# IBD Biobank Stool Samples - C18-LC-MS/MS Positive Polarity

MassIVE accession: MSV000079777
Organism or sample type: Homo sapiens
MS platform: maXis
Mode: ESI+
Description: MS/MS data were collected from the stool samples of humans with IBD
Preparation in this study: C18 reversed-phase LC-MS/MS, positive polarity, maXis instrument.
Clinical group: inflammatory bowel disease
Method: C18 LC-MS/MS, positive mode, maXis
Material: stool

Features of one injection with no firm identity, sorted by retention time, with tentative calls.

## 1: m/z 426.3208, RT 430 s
355.264	100	C24H35O2+ loss of H9NO3
356.265	28
245.155	18
213.162	15	C16H21+
159.115	15
261.183	14
373.272	12	C24H37O3+ loss of 2 H2O + NH3
199.150	11
109.103	11
411.221	9
145.100	8
337.248	8
193.121	8	C12H17O2+
131.083	7
96.089	7
254.203	7
183.116	7	C14H15+
255.209	7
227.174	6
247.167	6
227.140	6
187.150	6
121.097	6
233.156	6
171.115	6
273.186	6
355.351	5
356.315	5	C21H42NO3+ loss of C3H2O2
Call: [M+NH4]+ of C24H40O5; a weak lead is cholic acid, CC(CCC(=O)O)C1CCC2C3C(O)CC4CC(O)CCC4(C)C3CC(O)C12C or something close to it. A better scan would help confirm this.
Possible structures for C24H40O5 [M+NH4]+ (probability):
  cholic acid, CC(CCC(=O)O)C1CCC2C3C(O)CC4CC(O)CCC4(C)C3CC(O)C12C: 0.25
  avicholic acid, CC(CCC(=O)O)C1C(O)CC2C3C(O)CC4CC(O)CCC4(C)C3CCC21C: 0.07
  1beta,3alpha,7alpha-Trihydroxy-5beta-cholan-24-oic Acid, CC(CCC(=O)O)C1CCC2C3C(O)CC4CC(O)CC(O)C4(C)C3CCC12C: 0.05
  CC(CCC(=O)O)C1CC(O)C2C3CCC4CC(O)CCC4(C)C3C(O)CC12C: 0.03
  3alpha,12alpha,16alpha-Trihydroxy-5beta-cholan-24-oic Acid, CC(CCC(=O)O)C1C(O)CC2C3CCC4CC(O)CCC4(C)C3CC(O)C21C: 0.03
  none of these: 0.57

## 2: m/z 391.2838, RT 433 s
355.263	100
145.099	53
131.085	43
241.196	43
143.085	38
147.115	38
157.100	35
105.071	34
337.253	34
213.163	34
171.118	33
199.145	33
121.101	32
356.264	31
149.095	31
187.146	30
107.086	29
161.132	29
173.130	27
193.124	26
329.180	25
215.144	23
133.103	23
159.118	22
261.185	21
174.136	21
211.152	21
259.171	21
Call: [M+H-H2O]+ of C24H40O5; probably cholic acid, CC(CCC(=O)O)C1CCC2C3C(O)CC4CC(O)CCC4(C)C3CC(O)C12C or a near isomer.

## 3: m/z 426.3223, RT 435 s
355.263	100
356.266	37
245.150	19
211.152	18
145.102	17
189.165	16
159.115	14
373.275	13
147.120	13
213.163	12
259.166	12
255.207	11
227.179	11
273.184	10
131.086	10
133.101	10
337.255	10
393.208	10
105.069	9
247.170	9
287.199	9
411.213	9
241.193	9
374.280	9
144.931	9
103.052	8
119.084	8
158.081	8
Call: The ion is C24H44NO5+. A better scan would help confirm this.

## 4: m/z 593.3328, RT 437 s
180.102	100	C10H14NO2+
303.169	40	C17H23N2O3+
343.167	16	C24H23O2+
304.175	15
468.251	14	C31H34NO3+ loss of C2H11N3O3
344.162	12
308.146	11	C14H20N4O4+•
124.077	9
164.071	9	C9H10NO2+
140.064	8
181.105	8
456.240	8
591.342	8
131.083	6
339.105	6
464.754	6
152.147	6
537.296	6	C31H41N2O6+ loss of C2H4N2
129.104	6
515.895	6
355.269	6	C18H35N4O3+
593.327	6	precursor
388.230	6
431.258	5	C29H35O3+ loss of C4H10N4O3
214.049	5	C12H8NO3+
512.222	5
184.114	5
493.182	5
Call: Likely formula C33H44N4O6 ([M+H]+, ion C33H45N4O6+).
Possible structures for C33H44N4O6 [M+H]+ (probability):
  Urobilinogen, CCC1=C(C)C(Cc2[nH]c(Cc3[nH]c(CC4NC(=O)C(C)=C4CC)c(C)c3CCC(=O)O)c(CCC(=O)O)c2C)NC1=O: 0.47
  CCC1=C(C)C(Cc2[nH]c(Cc3[nH]c(C=C4NC(=O)C(C)C4CC)c(C)c3CCC(=O)O)c(CCC(=O)O)c2C)NC1=O: 0.04
  CCC1=C(C)C(Cc2[nH]c(Cc3[nH]c(CC4NC(=O)C(CC)=C4C)c(C)c3CCC(=O)O)c(CCC(=O)O)c2C)NC1=O: 0.04
  none of these: 0.45

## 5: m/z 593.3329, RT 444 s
180.101	100	C10H14NO2+
303.169	62	C17H23N2O3+
343.164	12	C19H23N2O4+
181.105	11
344.169	11	C14H24N4O6+•
304.173	10
468.247	8	C26H34N3O5+ loss of C7H11NO
124.076	7	C7H10NO+
469.253	3
164.070	3
166.087	2
182.108	2
305.177	2
179.094	1
466.220	1
138.091	1
301.149	1
Call: [M+H]+ of C33H44N4O6; a weak lead is Urobilinogen, CCC1=C(C)C(Cc2[nH]c(Cc3[nH]c(CC4NC(=O)C(C)=C4CC)c(C)c3CCC(=O)O)c(CCC(=O)O)c2C)NC1=O or something close to it.
Possible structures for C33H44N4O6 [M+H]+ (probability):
  Urobilinogen, CCC1=C(C)C(Cc2[nH]c(Cc3[nH]c(CC4NC(=O)C(C)=C4CC)c(C)c3CCC(=O)O)c(CCC(=O)O)c2C)NC1=O: 0.40
  CCC1=C(C)C(Cc2[nH]c(Cc3[nH]c(CC4NC(=O)C(CC)=C4C)c(C)c3CCC(=O)O)c(CCC(=O)O)c2C)NC1=O: 0.06
  none of these: 0.54

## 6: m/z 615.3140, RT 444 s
313.152	100
325.151	48
202.084	46	C10H13NNaO2+
615.315	33	precursor
326.152	17
367.153	16
339.216	15
190.079	14	C4H13N3NaO4+
314.162	12
381.913	10
206.055	10	C9H8N3O3+
490.238	10
428.677	9
201.053	9
320.112	9	C16H18NO6+
110.071	9	C5H8N3+
281.164	9	C18H21N2O+
505.362	9
392.446	8
486.238	8
417.170	8	C26H25O5+ loss of C7H19N4NaO
176.101	8
531.243	8	C29H36N2NaO6+ loss of C4H8N2
153.043	8
320.201	8	C22H26NO+
146.057	8	C7H9NNaO+
202.110	8
227.119	8
Call: Tentative composition C33H44N4NaO6+. Likely class: Tetrapyrroles and derivatives.
Possible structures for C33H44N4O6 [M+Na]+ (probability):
  Urobilinogen, CCC1=C(C)C(Cc2[nH]c(Cc3[nH]c(CC4NC(=O)C(C)=C4CC)c(C)c3CCC(=O)O)c(CCC(=O)O)c2C)NC1=O: 0.47
  none of these: 0.53

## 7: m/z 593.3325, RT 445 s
180.102	100	C10H14NO2+
303.170	54	C17H23N2O3+
343.163	14	C19H23N2O4+
304.172	13
181.104	12
344.170	7
468.247	6	C26H34N3O5+ loss of C7H11NO
124.076	6	C7H10NO+
164.069	3
166.088	2
345.174	2
469.250	2
470.258	1
138.091	1
305.173	1
Call: [M+H]+ of C33H44N4O6; best candidate, uncertain: Urobilinogen, CCC1=C(C)C(Cc2[nH]c(Cc3[nH]c(CC4NC(=O)C(C)=C4CC)c(C)c3CCC(=O)O)c(CCC(=O)O)c2C)NC1=O. Likely class: Tetrapyrroles and derivatives.
Possible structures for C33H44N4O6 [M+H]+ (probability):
  Urobilinogen, CCC1=C(C)C(Cc2[nH]c(Cc3[nH]c(CC4NC(=O)C(C)=C4CC)c(C)c3CCC(=O)O)c(CCC(=O)O)c2C)NC1=O: 0.65
  CCC1=C(C)C(Cc2[nH]c(Cc3[nH]c(CC4NC(=O)C(CC)=C4C)c(C)c3CCC(=O)O)c(CCC(=O)O)c2C)NC1=O: 0.06
  none of these: 0.29

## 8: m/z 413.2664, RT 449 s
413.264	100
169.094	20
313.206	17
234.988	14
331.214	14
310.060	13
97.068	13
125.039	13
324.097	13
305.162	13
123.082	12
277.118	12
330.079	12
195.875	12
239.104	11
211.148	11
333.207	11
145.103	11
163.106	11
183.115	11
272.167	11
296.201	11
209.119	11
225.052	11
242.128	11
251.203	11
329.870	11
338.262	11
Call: The ion is C24H38NaO4+. Another ion of the same compound would help confirm this. Much of the strong signal is not assigned to this ion.
